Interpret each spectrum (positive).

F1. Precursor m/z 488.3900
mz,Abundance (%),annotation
95.0859,100,C7H11+
89.0602,80,
203.1792,76,C15H23+
81.0705,70,C6H9+
391.3411,69,C22H47O5+ (loss of C3H8NNaO)
109.1015,63,C8H13+
123.1185,54,
147.1168,43,C11H15+
215.1308,39,
161.1324,38,C12H17+
119.0858,38,C9H11+
107.0859,35,C8H11+
133.1030,34,
133.0860,34,
83.0869,33,
219.1778,32,
105.0703,31,C8H9+
121.1015,31,C9H13+
195.1254,30,
149.1327,27,C11H17+
135.1187,27,
93.0703,27,C7H9+
159.1191,26,
313.2796,26,
137.1340,25,
83.0504,25,
143.0178,25,
189.1665,24,
201.1663,24,
117.0927,23,
175.1508,23,
97.1026,22,
145.1031,22,
85.1025,21,
453.3735,19,
392.3533,18,
Annotation: Best ion formula, uncertain: C25H55NNaO6+. Another ion of the same compound would help confirm this. Elutes at 354 s.

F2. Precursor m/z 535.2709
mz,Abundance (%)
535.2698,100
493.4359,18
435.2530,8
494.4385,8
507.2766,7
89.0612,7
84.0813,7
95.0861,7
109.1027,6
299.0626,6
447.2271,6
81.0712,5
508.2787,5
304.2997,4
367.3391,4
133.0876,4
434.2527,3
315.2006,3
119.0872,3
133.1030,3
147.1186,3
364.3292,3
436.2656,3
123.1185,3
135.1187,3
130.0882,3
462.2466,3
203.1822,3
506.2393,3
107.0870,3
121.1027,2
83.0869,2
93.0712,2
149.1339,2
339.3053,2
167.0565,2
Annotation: Precursor loses CO to 507.2766. Low-mass fragments fit 95.0861 C7H11+, 84.0813 C5H10N+. Elutes at 351 s.

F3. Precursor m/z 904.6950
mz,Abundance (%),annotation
173.1536,100,C10H21O2+
115.1120,73,C7H15O+
117.0913,43,C6H13O2+
447.3464,10,C28H47O4+
174.1593,10,
175.1329,10,C9H19O3+
101.0966,9,C6H13O+
231.1954,9,C13H27O3+
129.0926,7,
111.0821,5,
115.0767,5,
109.1026,5,
233.1775,5,
116.1162,4,
81.0710,4,C6H9+
135.1184,3,
448.3563,3,
97.1024,3,
107.0867,3,
95.0866,2,
904.6971,2,precursor
159.1186,2,
159.1390,2,
119.0870,2,
873.0303,2,
97.0658,2,
83.0867,2,
133.1026,2,
199.1497,2,
99.0814,2,
435.3068,2,
121.1018,2,
343.8940,1,
145.1038,1,
95.0502,1,
203.1473,1,
Annotation: Best ion formula, uncertain: C46H98NO15+. Elutes at 352 s.
Candidates for C46H94O15 [M+NH4]+, with the chance of each: CCCCOCC(C)OCC(C)OCC(C)OCC(C)OCC(C)OCC(C)OCC(C)OCC(C)OCC(C)OCC(C)OCC(C)OCC(C)OCC(C)OCC(C)O: 0.43; CCCCOC(C)COC(C)COC(C)COC(C)COC(C)COC(C)COC(C)COC(C)COC(C)COC(C)COC(C)COC(C)COC(C)COC(C)CO: 0.09; not listed: 0.48

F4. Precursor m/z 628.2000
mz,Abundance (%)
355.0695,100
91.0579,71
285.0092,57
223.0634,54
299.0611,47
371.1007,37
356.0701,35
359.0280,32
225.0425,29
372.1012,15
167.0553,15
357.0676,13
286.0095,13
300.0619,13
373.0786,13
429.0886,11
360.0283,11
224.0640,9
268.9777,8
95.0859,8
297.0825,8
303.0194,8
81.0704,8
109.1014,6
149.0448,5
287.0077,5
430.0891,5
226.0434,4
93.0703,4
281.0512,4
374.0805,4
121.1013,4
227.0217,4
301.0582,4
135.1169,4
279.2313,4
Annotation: Reads as siloxane background ion. Elutes at 351 s.

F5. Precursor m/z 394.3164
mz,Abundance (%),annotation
89.0602,100,C4H9O2+
195.1224,63,C8H19O5+
133.0859,45,C6H13O3+
349.2944,40,C19H41O5+ (loss of CH3NO)
81.0704,27,C6H9+
85.1019,23,C6H13+
109.1015,23,C8H13+
95.0859,22,C7H11+
83.0862,16,C6H11+
97.1027,16,
377.3453,15,
123.1184,11,
121.1028,11,
177.1147,10,
107.0869,9,
151.0983,9,
107.0714,9,C4H11O3+
93.0712,9,
135.1180,9,C10H15+
350.3025,9,
111.1182,8,
133.1027,8,
147.1182,7,C11H15+
378.2426,5,
145.1024,5,C11H13+
119.0865,5,C9H11+
159.1185,4,
157.1026,4,
376.3098,4,
213.1656,4,C16H21+
378.1499,4,
196.1282,4,
105.0708,4,
125.1340,3,
149.1326,3,
131.0863,3,
Annotation: Likely formula C20H40O6 ([M+NH4]+, ion C20H44NO6+). A better scan would help confirm this. Elutes at 355 s.

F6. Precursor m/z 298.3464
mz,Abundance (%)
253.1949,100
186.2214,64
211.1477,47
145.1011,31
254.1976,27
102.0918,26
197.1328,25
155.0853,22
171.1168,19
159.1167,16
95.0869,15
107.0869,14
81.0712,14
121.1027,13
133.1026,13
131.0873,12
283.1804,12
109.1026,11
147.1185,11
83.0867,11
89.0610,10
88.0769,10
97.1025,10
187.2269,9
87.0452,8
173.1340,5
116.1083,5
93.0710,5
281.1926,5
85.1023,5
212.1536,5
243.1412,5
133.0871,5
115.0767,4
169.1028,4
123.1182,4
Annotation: Low-mass fragments fit 93.0710 C7H9+, 88.0769 C4H10NO+, 87.0452 C4H7O2+, 83.0867 C6H11+. Elutes at 355 s.

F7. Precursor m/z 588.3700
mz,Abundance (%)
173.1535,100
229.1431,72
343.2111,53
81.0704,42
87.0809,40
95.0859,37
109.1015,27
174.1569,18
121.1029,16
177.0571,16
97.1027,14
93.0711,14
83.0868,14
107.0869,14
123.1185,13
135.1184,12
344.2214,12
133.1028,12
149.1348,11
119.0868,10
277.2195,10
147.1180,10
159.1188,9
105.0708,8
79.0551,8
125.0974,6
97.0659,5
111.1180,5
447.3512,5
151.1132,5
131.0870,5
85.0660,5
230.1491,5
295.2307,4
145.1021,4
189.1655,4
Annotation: Low-mass fragments fit 147.1180 C11H15+, 125.0974 C8H13O+, 119.0868 C9H11+, 111.1180 C8H15+, 109.1015 C8H13+, 105.0708 C8H9+, 97.0659 C6H9O+, 95.0859 C7H11+, 87.0809 C5H11O+, 81.0704 C6H9+, 79.0551 C6H7+. Elutes at 354 s.

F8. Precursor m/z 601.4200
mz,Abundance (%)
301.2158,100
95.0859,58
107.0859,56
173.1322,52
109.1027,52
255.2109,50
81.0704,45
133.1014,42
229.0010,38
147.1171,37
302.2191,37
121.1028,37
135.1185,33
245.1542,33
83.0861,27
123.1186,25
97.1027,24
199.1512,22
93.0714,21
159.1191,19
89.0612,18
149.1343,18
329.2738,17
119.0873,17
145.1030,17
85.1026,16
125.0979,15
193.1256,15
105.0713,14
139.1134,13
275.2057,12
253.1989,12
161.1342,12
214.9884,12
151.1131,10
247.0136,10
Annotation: Composition C40H57O4+; not identified further. Elutes at 353 s.

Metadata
Species named by the depositors: Homo sapiens
Mass spectrometer: Q Exactive
Study design: Soil collected beneath the left hip of two human corpses in a forensic decomposition study was sampled at multiple time points after placement. The design follows soil metabolite changes over days of decomposition, including before and after rupture.
Preparation in this study: Soil swab extracts analysed by LC-MS/MS on a Q Exactive; injection blanks and an extraction blank included.
This injection: health: post rupture; setting: pine forest; material: soil beneath corpse left hip; time: 10 days since placement; treatment: corpse decomposition
Dataset: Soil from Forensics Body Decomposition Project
Keywords: Corpse, Swab, Decomposition
